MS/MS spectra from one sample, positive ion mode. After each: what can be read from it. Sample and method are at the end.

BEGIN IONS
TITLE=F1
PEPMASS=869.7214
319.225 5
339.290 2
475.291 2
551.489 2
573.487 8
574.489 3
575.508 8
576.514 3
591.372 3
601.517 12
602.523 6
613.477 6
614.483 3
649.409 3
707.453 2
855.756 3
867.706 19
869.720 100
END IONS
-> Tentative composition C53H98NaO7+. tR 651 s.

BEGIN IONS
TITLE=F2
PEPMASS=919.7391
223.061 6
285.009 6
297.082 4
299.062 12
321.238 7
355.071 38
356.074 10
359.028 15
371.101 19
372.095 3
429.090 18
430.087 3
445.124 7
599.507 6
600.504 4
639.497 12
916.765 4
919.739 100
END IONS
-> Likely siloxane background ion. Confidence 0.95. tR 683 s.

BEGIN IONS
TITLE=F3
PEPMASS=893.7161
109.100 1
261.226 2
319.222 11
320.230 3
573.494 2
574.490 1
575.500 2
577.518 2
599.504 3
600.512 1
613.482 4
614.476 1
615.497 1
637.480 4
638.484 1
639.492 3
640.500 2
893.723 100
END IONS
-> Tentative composition C55H98NaO7+. tR 717 s.

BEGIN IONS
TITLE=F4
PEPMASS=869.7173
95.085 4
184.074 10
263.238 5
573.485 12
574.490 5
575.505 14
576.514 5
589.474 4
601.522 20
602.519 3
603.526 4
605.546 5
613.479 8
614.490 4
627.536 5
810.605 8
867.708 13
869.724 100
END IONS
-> No confident formula. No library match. tR 614 s.

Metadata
Instrument: maXis
Study design: Grain, plant, animal-feed and complex food samples from the Global FoodOmics project were profiled by untargeted LC-MS/MS. The design is a survey of many different foods with no intervention.
Method: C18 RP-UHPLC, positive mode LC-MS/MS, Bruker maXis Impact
Run type: blank
Study: GFOP - Food - Plate22 grain complex
Repository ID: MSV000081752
